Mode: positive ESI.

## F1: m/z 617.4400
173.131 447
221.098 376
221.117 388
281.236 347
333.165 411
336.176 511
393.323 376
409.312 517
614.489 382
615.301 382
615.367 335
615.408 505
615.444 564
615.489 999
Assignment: Not annotated. RT = 534 s

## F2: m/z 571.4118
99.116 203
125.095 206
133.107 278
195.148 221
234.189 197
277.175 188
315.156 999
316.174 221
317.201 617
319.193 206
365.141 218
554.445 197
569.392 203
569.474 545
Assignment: Low-mass fragments fit 99.116 C7H15+. RT = 542 s

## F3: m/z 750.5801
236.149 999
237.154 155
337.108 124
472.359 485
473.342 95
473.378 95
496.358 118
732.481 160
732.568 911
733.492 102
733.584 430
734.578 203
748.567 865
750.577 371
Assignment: Losses from the precursor: H2O to 732.568. Candidate ion formulas, none certain: C44H81NO6P+ (83% of fragment height). RT = 515 s

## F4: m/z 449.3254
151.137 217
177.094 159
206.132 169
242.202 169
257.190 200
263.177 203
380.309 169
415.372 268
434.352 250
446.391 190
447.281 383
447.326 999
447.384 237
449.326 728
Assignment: Best ion formula, uncertain: C25H46NaO5+. Another ion of the same compound would help confirm this. Much of the strong signal is not assigned to this ion. RT = 496 s

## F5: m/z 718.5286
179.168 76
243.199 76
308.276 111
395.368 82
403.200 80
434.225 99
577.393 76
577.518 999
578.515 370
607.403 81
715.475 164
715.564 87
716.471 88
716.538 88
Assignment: Best ion formula, uncertain: C39H77NO8P+. RT = 544 s.
Peak assignments: 577.393: C30H58O8P+ loss of C9H19N; 577.518: C37H69O4+ loss of C2H8NO4P; 578.515: C36H68NO4+ loss of C3H9O4P

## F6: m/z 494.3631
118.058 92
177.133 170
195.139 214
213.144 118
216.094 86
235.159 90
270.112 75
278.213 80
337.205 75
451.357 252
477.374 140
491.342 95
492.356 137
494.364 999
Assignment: Losses from the precursor: HNCO to 451.357. RT = 517 s

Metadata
Source: Homo sapiens
Mass spectrometer: maXis
Method: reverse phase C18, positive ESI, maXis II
Clinical group: deceased
Extract: 80% methanol
Material: skin swab
Treatment: decomposition of donor body outdoors
Project: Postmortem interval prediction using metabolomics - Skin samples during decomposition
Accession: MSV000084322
